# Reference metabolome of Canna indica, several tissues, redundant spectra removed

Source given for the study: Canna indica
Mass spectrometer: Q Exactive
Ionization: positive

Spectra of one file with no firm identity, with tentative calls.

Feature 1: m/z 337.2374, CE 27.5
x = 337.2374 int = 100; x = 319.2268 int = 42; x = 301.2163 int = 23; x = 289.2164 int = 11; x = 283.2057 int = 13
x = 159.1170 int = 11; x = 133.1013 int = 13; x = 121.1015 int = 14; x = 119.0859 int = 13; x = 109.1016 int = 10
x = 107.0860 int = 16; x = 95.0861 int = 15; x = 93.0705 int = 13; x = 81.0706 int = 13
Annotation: The ion is C20H33O4+.
Fragment ions: 81.0706 = C6H9+ | 93.0705 = C7H9+ | 95.0861 = C7H11+ | 107.0860 = C8H11+ | 109.1016 = C8H13+ | 119.0859 = C9H11+ | 121.1015 = C9H13+ | 133.1013 = C10H13+ | 159.1170 = C12H15+ | 283.2057 = C20H27O+ (loss of 3 H2O) | 289.2164 = C19H29O2+ (loss of CH4O2) | 301.2163 = C20H29O2+ (loss of 2 H2O) | 337.2374 = C20H33O4+ precursor

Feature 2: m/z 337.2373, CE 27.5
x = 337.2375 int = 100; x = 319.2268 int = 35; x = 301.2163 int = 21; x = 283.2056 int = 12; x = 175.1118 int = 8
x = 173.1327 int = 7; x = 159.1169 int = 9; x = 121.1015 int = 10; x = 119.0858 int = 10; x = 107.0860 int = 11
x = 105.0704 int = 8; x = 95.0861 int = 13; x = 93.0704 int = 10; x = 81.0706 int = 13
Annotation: The ion is C20H33O4+.
Fragment ions: 81.0706 = C6H9+ | 93.0704 = C7H9+ | 95.0861 = C7H11+ | 105.0704 = C8H9+ | 107.0860 = C8H11+ | 119.0858 = C9H11+ | 121.1015 = C9H13+ | 159.1169 = C12H15+ | 173.1327 = C13H17+ | 175.1118 = C12H15O+ | 301.2163 = C20H29O2+ (loss of 2 H2O) | 337.2375 = C20H33O4+ precursor

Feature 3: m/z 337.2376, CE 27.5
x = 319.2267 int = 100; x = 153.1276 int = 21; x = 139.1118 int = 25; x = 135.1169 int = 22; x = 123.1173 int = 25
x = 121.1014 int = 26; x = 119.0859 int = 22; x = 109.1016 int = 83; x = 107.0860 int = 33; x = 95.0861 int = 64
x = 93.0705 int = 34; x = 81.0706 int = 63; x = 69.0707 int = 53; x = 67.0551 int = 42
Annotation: The ion is C20H33O4+.
Fragment ions: 67.0551 = C5H7+ | 69.0707 = C5H9+ | 81.0706 = C6H9+ | 93.0705 = C7H9+ | 95.0861 = C7H11+ | 107.0860 = C8H11+ | 109.1016 = C8H13+ | 119.0859 = C9H11+ | 121.1014 = C9H13+ | 123.1173 = C9H15+ | 135.1169 = C10H15+ | 139.1118 = C9H15O+ | 153.1276 = C10H17O+

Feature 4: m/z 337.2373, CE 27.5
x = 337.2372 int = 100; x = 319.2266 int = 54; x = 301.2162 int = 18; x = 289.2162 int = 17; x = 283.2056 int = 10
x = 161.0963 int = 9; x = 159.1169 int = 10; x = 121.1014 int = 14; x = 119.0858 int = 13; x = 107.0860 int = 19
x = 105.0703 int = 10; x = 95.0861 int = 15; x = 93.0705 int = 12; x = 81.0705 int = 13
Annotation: The ion is C20H33O4+.
Fragment ions: 81.0705 = C6H9+ | 93.0705 = C7H9+ | 95.0861 = C7H11+ | 105.0703 = C8H9+ | 107.0860 = C8H11+ | 119.0858 = C9H11+ | 121.1014 = C9H13+ | 159.1169 = C12H15+ | 161.0963 = C11H13O+ | 337.2372 = C20H33O4+ precursor

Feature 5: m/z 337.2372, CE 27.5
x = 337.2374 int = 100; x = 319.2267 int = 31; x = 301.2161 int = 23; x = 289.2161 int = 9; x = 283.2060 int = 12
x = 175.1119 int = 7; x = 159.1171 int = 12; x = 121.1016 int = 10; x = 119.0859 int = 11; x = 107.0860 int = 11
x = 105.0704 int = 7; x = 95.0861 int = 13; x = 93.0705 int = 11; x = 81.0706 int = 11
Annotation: The ion is C20H33O4+.
Fragment ions: 81.0706 = C6H9+ | 93.0705 = C7H9+ | 95.0861 = C7H11+ | 105.0704 = C8H9+ | 107.0860 = C8H11+ | 119.0859 = C9H11+ | 121.1016 = C9H13+ | 159.1171 = C12H15+ | 175.1119 = C12H15O+ | 283.2060 = C20H27O+ (loss of 3 H2O) | 337.2374 = C20H33O4+ precursor

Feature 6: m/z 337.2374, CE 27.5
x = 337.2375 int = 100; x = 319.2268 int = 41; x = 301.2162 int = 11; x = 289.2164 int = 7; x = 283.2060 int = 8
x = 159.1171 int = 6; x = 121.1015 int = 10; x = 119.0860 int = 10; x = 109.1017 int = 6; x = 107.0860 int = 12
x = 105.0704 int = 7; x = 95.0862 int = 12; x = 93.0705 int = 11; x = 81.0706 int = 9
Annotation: The ion is C20H33O4+.
Fragment ions: 81.0706 = C6H9+ | 93.0705 = C7H9+ | 95.0862 = C7H11+ | 105.0704 = C8H9+ | 107.0860 = C8H11+ | 109.1017 = C8H13+ | 119.0860 = C9H11+ | 121.1015 = C9H13+ | 159.1171 = C12H15+ | 283.2060 = C20H27O+ (loss of 3 H2O) | 289.2164 = C19H29O2+ (loss of CH4O2) | 337.2375 = C20H33O4+ precursor

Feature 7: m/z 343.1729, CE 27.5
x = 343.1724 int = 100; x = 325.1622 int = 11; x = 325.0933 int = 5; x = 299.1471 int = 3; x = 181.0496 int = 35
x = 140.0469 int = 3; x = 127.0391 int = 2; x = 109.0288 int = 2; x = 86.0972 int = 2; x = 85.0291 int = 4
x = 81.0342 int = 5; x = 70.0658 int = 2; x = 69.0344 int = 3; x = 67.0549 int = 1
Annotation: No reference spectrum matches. Formula: undetermined. Fragments with one fitting formula: 127.0391 C6H7O3+, 86.0972 C5H12N+, 85.0291 C4H5O2+, 81.0342 C5H5O+.

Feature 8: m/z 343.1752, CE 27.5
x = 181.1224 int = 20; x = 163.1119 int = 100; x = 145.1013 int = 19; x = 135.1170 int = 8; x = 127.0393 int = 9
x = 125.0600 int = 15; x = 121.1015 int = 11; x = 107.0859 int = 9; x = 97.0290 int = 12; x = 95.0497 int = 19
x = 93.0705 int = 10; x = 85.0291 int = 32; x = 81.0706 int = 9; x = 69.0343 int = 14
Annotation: Likely formula C17H26O7 ([M+H]+, ion C17H27O7+).
Ranked candidates for C17H26O7 [M+H]+: 0.13 Jasmolone glucoside, CCC=CCC1=C(C)C(OC2OC(CO)C(O)C(O)C2O)CC1=O | 0.87 something else
Fragment ions: 69.0343 = C4H5O+ | 81.0706 = C6H9+ | 85.0291 = C4H5O2+ | 93.0705 = C7H9+ | 95.0497 = C6H7O+ | 97.0290 = C5H5O2+ | 107.0859 = C8H11+ | 121.1015 = C9H13+ | 125.0600 = C7H9O2+ | 127.0393 = C6H7O3+ | 135.1170 = C10H15+ | 145.1013 = C11H13+ | 163.1119 = C11H15O+ | 181.1224 = C11H17O2+

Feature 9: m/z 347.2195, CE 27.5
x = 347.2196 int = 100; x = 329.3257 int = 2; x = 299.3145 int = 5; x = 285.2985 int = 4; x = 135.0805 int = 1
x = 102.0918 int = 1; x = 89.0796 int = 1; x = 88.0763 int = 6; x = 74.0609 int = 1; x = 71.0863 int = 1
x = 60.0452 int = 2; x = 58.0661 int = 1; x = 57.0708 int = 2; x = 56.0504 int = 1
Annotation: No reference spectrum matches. Formula: undetermined. Fragments with one fitting formula: 135.0805 C9H11O+, 102.0918 C5H12NO+, 88.0763 C4H10NO+, 71.0863 C5H11+.

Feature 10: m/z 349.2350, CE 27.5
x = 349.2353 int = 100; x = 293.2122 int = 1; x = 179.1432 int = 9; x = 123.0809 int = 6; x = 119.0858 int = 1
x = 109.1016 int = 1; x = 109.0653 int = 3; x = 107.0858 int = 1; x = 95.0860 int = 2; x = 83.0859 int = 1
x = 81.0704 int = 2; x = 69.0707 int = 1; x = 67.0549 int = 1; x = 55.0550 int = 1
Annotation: Best ion formula, uncertain: C19H34NaO4+.
Fragment ions: 55.0550 = C4H7+ | 67.0549 = C5H7+ | 69.0707 = C5H9+ | 81.0704 = C6H9+ | 83.0859 = C6H11+ | 95.0860 = C7H11+ | 107.0858 = C8H11+ | 109.0653 = C7H9O+ | 109.1016 = C8H13+ | 119.0858 = C9H11+ | 123.0809 = C8H11O+ | 179.1432 = C12H19O+ | 293.2122 = C18H29O3+ (loss of CH5NaO) | 349.2353 = C19H34NaO4+ precursor

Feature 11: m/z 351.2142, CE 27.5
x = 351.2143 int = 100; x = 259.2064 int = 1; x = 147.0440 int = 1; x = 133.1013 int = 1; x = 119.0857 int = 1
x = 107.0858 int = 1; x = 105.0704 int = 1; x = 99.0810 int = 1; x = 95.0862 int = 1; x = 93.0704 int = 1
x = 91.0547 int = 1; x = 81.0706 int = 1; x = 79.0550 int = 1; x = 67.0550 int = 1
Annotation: Best ion formula, uncertain: C18H32NaO5+. The call may need more than this one scan.
Fragment ions: 67.0550 = C5H7+ | 79.0550 = C6H7+ | 81.0706 = C6H9+ | 91.0547 = C7H7+ | 93.0704 = C7H9+ | 95.0862 = C7H11+ | 99.0810 = C6H11O+ | 105.0704 = C8H9+ | 107.0858 = C8H11+ | 119.0857 = C9H11+ | 133.1013 = C10H13+ | 147.0440 = C9H7O2+ | 259.2064 = C18H27O+ (loss of H5NaO4) | 351.2143 = C18H32NaO5+ precursor

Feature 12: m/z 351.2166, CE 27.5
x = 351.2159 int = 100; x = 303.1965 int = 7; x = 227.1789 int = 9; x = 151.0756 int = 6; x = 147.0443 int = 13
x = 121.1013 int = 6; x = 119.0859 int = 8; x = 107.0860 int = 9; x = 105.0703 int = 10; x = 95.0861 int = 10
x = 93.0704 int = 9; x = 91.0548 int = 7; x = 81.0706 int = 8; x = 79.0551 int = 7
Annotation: [M+H]+ of C20H30O5, probably CC1C2=CC(=O)OC2(O)CC2C1C(O)CC1C(C)(CO)CCCC21C.
Ranked candidates for C20H30O5 [M+H]+: 0.76 CC1C2=CC(=O)OC2(O)CC2C1C(O)CC1C(C)(CO)CCCC21C | 0.24 something else
Fragment ions: 79.0551 = C6H7+ | 81.0706 = C6H9+ | 91.0548 = C7H7+ | 93.0704 = C7H9+ | 95.0861 = C7H11+ | 105.0703 = C8H9+ | 107.0860 = C8H11+ | 119.0859 = C9H11+ | 121.1013 = C9H13+ | 147.0443 = C9H7O2+ | 151.0756 = C9H11O2+ | 303.1965 = C19H27O3+ (loss of CH4O2) | 351.2159 = C20H31O5+ precursor

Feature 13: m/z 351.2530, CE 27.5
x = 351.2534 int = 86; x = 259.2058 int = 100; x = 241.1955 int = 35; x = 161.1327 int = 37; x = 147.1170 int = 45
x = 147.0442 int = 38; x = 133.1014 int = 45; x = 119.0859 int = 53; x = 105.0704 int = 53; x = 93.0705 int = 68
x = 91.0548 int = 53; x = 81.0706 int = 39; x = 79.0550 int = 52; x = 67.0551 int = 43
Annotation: A weak lead: MG 18:4, C21H34O4, [M+H]+.
Fragment ions: 67.0551 = C5H7+ | 79.0550 = C6H7+ | 81.0706 = C6H9+ | 91.0548 = C7H7+ | 93.0705 = C7H9+ | 105.0704 = C8H9+ | 119.0859 = C9H11+ | 133.1014 = C10H13+ | 147.0442 = C9H7O2+ | 147.1170 = C11H15+ | 161.1327 = C12H17+ | 241.1955 = C18H25+ | 259.2058 = C18H27O+ (loss of C3H8O3) | 351.2534 = C21H35O4+ precursor

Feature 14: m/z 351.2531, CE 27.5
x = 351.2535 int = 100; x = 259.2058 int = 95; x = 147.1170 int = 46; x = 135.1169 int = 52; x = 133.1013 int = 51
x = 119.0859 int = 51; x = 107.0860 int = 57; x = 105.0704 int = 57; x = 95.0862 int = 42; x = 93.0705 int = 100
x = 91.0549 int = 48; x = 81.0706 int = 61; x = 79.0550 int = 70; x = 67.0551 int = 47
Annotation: Likely formula C21H34O4 ([M+H]+, ion C21H35O4+).
Fragment ions: 67.0551 = C5H7+ | 79.0550 = C6H7+ | 81.0706 = C6H9+ | 91.0549 = C7H7+ | 93.0705 = C7H9+ | 95.0862 = C7H11+ | 105.0704 = C8H9+ | 107.0860 = C8H11+ | 119.0859 = C9H11+ | 133.1013 = C10H13+ | 135.1169 = C10H15+ | 147.1170 = C11H15+ | 259.2058 = C18H27O+ (loss of C3H8O3) | 351.2535 = C21H35O4+ precursor

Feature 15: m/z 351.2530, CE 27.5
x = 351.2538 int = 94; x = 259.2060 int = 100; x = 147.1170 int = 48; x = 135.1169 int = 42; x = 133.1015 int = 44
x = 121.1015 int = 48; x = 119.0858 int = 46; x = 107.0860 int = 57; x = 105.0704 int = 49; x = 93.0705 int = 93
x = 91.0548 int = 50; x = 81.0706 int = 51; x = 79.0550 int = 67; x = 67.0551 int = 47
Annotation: Likely formula C21H34O4 ([M+H]+, ion C21H35O4+).
Fragment ions: 67.0551 = C5H7+ | 79.0550 = C6H7+ | 81.0706 = C6H9+ | 91.0548 = C7H7+ | 93.0705 = C7H9+ | 105.0704 = C8H9+ | 107.0860 = C8H11+ | 119.0858 = C9H11+ | 121.1015 = C9H13+ | 133.1015 = C10H13+ | 135.1169 = C10H15+ | 147.1170 = C11H15+ | 259.2060 = C18H27O+ (loss of C3H8O3) | 351.2538 = C21H35O4+ precursor

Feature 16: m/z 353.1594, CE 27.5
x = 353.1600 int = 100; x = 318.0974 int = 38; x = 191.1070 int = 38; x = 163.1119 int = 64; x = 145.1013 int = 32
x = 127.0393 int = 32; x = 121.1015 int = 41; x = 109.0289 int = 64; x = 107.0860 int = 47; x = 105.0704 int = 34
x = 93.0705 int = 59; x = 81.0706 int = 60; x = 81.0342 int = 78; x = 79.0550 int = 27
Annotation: Likely formula C18H24O7 ([M+H]+, ion C18H25O7+).
Fragment ions: 79.0550 = C6H7+ | 81.0342 = C5H5O+ | 81.0706 = C6H9+ | 93.0705 = C7H9+ | 105.0704 = C8H9+ | 107.0860 = C8H11+ | 109.0289 = C6H5O2+ | 121.1015 = C9H13+ | 127.0393 = C6H7O3+ | 145.1013 = C11H13+ | 163.1119 = C11H15O+ | 191.1070 = C12H15O2+ | 353.1600 = C18H25O7+ precursor

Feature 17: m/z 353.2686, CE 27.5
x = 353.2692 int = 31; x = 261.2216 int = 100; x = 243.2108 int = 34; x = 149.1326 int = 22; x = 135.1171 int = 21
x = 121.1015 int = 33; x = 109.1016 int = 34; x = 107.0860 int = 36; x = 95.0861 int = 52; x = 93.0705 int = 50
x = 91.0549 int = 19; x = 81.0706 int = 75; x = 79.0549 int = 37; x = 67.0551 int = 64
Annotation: A weak lead: MG 18:3, C21H36O4, [M+H]+.
Fragment ions: 67.0551 = C5H7+ | 79.0549 = C6H7+ | 81.0706 = C6H9+ | 91.0549 = C7H7+ | 93.0705 = C7H9+ | 95.0861 = C7H11+ | 107.0860 = C8H11+ | 109.1016 = C8H13+ | 121.1015 = C9H13+ | 135.1171 = C10H15+ | 149.1326 = C11H17+ | 243.2108 = C18H27+ | 261.2216 = C18H29O+ (loss of C3H8O3) | 353.2692 = C21H37O4+ precursor

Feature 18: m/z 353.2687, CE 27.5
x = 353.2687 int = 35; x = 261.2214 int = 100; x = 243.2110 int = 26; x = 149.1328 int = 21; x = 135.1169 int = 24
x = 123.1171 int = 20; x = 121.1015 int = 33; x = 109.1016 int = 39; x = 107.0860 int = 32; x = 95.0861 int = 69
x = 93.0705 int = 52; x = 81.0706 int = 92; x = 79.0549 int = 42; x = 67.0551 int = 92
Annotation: A weak lead: MG 18:3, C21H36O4, [M+H]+.
Fragment ions: 67.0551 = C5H7+ | 79.0549 = C6H7+ | 81.0706 = C6H9+ | 93.0705 = C7H9+ | 95.0861 = C7H11+ | 107.0860 = C8H11+ | 109.1016 = C8H13+ | 121.1015 = C9H13+ | 123.1171 = C9H15+ | 135.1169 = C10H15+ | 149.1328 = C11H17+ | 243.2110 = C18H27+ | 261.2214 = C18H29O+ (loss of C3H8O3) | 353.2687 = C21H37O4+ precursor

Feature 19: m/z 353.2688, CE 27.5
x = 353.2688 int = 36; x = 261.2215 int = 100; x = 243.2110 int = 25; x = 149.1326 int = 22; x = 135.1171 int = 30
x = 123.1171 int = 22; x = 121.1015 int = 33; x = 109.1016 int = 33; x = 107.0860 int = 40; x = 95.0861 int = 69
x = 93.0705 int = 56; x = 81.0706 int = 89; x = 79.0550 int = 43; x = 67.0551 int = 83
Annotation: A weak lead: MG 18:3, C21H36O4, [M+H]+.
Fragment ions: 67.0551 = C5H7+ | 79.0550 = C6H7+ | 81.0706 = C6H9+ | 93.0705 = C7H9+ | 95.0861 = C7H11+ | 107.0860 = C8H11+ | 109.1016 = C8H13+ | 121.1015 = C9H13+ | 123.1171 = C9H15+ | 135.1171 = C10H15+ | 149.1326 = C11H17+ | 243.2110 = C18H27+ | 261.2215 = C18H29O+ (loss of C3H8O3) | 353.2688 = C21H37O4+ precursor

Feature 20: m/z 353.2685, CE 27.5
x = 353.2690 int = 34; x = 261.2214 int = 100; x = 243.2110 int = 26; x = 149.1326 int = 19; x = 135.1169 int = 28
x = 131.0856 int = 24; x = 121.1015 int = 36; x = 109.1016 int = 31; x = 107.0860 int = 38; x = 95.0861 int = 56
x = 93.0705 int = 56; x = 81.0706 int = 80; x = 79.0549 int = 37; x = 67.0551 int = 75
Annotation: A weak lead: MG 18:3, C21H36O4, [M+H]+.
Fragment ions: 67.0551 = C5H7+ | 79.0549 = C6H7+ | 81.0706 = C6H9+ | 93.0705 = C7H9+ | 95.0861 = C7H11+ | 107.0860 = C8H11+ | 109.1016 = C8H13+ | 121.1015 = C9H13+ | 131.0856 = C10H11+ | 135.1169 = C10H15+ | 149.1326 = C11H17+ | 243.2110 = C18H27+ | 261.2214 = C18H29O+ (loss of C3H8O3) | 353.2690 = C21H37O4+ precursor

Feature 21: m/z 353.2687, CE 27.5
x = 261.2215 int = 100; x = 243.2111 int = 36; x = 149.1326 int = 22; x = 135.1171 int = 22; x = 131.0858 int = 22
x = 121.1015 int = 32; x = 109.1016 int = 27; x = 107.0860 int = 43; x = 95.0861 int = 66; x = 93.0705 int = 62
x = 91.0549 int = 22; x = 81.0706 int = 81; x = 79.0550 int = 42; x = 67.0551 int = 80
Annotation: A weak lead: MG 18:3, C21H36O4, [M+H]+.
Fragment ions: 67.0551 = C5H7+ | 79.0550 = C6H7+ | 81.0706 = C6H9+ | 91.0549 = C7H7+ | 93.0705 = C7H9+ | 95.0861 = C7H11+ | 107.0860 = C8H11+ | 109.1016 = C8H13+ | 121.1015 = C9H13+ | 131.0858 = C10H11+ | 135.1171 = C10H15+ | 149.1326 = C11H17+ | 243.2111 = C18H27+ | 261.2215 = C18H29O+ (loss of C3H8O3)

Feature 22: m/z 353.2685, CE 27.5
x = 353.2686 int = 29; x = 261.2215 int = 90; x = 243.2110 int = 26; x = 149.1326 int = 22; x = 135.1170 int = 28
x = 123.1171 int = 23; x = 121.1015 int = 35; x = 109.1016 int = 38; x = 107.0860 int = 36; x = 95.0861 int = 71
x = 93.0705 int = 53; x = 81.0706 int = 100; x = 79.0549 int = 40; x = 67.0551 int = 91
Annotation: A weak lead: MG 18:3, C21H36O4, [M+H]+.
Fragment ions: 67.0551 = C5H7+ | 79.0549 = C6H7+ | 81.0706 = C6H9+ | 93.0705 = C7H9+ | 95.0861 = C7H11+ | 107.0860 = C8H11+ | 109.1016 = C8H13+ | 121.1015 = C9H13+ | 123.1171 = C9H15+ | 135.1170 = C10H15+ | 149.1326 = C11H17+ | 243.2110 = C18H27+ | 261.2215 = C18H29O+ (loss of C3H8O3) | 353.2686 = C21H37O4+ precursor

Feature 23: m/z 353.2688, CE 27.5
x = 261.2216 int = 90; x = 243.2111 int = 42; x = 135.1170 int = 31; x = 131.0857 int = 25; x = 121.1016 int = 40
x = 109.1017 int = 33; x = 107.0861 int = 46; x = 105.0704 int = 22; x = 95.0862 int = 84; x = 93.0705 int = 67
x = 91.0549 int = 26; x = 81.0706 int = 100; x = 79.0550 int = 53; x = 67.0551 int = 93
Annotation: A weak lead: MG 18:3, C21H36O4, [M+H]+.
Fragment ions: 67.0551 = C5H7+ | 79.0550 = C6H7+ | 81.0706 = C6H9+ | 91.0549 = C7H7+ | 93.0705 = C7H9+ | 95.0862 = C7H11+ | 105.0704 = C8H9+ | 107.0861 = C8H11+ | 109.1017 = C8H13+ | 121.1016 = C9H13+ | 131.0857 = C10H11+ | 135.1170 = C10H15+ | 243.2111 = C18H27+ | 261.2216 = C18H29O+ (loss of C3H8O3)

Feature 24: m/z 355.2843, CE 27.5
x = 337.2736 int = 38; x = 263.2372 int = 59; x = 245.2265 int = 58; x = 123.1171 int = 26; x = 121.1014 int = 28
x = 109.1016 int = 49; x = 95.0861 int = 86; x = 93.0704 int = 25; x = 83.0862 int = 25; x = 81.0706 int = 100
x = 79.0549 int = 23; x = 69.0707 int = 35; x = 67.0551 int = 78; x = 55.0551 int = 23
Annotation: Likely formula C21H38O4 ([M+H]+, ion C21H39O4+).
Fragment ions: 55.0551 = C4H7+ | 67.0551 = C5H7+ | 69.0707 = C5H9+ | 79.0549 = C6H7+ | 81.0706 = C6H9+ | 83.0862 = C6H11+ | 93.0704 = C7H9+ | 95.0861 = C7H11+ | 109.1016 = C8H13+ | 121.1014 = C9H13+ | 123.1171 = C9H15+ | 245.2265 = C18H29+ | 263.2372 = C18H31O+ (loss of C3H8O3)

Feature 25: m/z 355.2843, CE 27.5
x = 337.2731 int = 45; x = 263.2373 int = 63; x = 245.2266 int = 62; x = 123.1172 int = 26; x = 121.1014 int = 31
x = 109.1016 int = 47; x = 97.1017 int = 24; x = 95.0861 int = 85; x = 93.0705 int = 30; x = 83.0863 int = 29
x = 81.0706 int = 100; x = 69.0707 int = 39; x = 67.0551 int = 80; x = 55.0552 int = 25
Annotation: Likely formula C21H38O4 ([M+H]+, ion C21H39O4+).
Fragment ions: 55.0552 = C4H7+ | 67.0551 = C5H7+ | 69.0707 = C5H9+ | 81.0706 = C6H9+ | 83.0863 = C6H11+ | 93.0705 = C7H9+ | 95.0861 = C7H11+ | 97.1017 = C7H13+ | 109.1016 = C8H13+ | 121.1014 = C9H13+ | 123.1172 = C9H15+ | 245.2266 = C18H29+ | 263.2373 = C18H31O+ (loss of C3H8O3)

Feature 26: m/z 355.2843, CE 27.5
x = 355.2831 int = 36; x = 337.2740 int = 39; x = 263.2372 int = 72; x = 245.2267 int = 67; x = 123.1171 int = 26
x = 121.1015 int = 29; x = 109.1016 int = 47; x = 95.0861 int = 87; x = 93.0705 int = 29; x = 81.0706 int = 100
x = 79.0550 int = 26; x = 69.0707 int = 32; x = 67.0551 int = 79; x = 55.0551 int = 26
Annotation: Likely formula C21H38O4 ([M+H]+, ion C21H39O4+).
Fragment ions: 55.0551 = C4H7+ | 67.0551 = C5H7+ | 69.0707 = C5H9+ | 79.0550 = C6H7+ | 81.0706 = C6H9+ | 93.0705 = C7H9+ | 95.0861 = C7H11+ | 109.1016 = C8H13+ | 121.1015 = C9H13+ | 123.1171 = C9H15+ | 245.2267 = C18H29+ | 263.2372 = C18H31O+ (loss of C3H8O3) | 337.2740 = C21H37O3+ (loss of H2O) | 355.2831 = C21H39O4+ precursor

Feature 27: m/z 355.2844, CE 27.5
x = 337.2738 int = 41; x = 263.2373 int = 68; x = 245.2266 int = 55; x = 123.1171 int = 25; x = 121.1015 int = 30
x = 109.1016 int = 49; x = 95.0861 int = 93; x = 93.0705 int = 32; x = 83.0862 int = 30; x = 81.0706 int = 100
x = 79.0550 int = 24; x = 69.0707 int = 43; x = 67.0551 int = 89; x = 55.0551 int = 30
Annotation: Likely formula C21H38O4 ([M+H]+, ion C21H39O4+).
Fragment ions: 55.0551 = C4H7+ | 67.0551 = C5H7+ | 69.0707 = C5H9+ | 79.0550 = C6H7+ | 81.0706 = C6H9+ | 83.0862 = C6H11+ | 93.0705 = C7H9+ | 95.0861 = C7H11+ | 109.1016 = C8H13+ | 121.1015 = C9H13+ | 123.1171 = C9H15+ | 245.2266 = C18H29+ | 263.2373 = C18H31O+ (loss of C3H8O3)

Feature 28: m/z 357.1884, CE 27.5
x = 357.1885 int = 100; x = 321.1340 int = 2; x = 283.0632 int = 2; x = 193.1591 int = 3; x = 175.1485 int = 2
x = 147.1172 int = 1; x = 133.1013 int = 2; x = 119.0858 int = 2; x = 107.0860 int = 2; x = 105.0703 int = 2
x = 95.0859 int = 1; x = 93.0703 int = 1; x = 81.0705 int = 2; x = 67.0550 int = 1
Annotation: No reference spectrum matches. Formula candidates: C16H30NaO7+ 0.15; C22H29O2S+ 0.15. Fragments with one fitting formula: 147.1172 C11H15+, 133.1013 C10H13+, 119.0858 C9H11+, 107.0860 C8H11+, 105.0703 C8H9+, 95.0859 C7H11+, 93.0703 C7H9+, 81.0705 C6H9+, 67.0550 C5H7+.

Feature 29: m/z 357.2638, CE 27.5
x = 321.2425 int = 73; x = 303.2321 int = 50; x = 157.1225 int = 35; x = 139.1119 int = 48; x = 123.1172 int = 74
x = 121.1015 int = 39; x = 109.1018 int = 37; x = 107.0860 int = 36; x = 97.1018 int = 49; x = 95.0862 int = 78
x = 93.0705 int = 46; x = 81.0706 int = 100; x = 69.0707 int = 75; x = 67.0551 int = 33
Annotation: Likely formula C20H36O5 ([M+H]+, ion C20H37O5+).
Fragment ions: 67.0551 = C5H7+ | 69.0707 = C5H9+ | 81.0706 = C6H9+ | 93.0705 = C7H9+ | 95.0862 = C7H11+ | 97.1018 = C7H13+ | 107.0860 = C8H11+ | 109.1018 = C8H13+ | 121.1015 = C9H13+ | 123.1172 = C9H15+ | 139.1119 = C9H15O+ | 157.1225 = C9H17O2+ | 303.2321 = C20H31O2+ (loss of 3 H2O) | 321.2425 = C20H33O3+ (loss of 2 H2O)
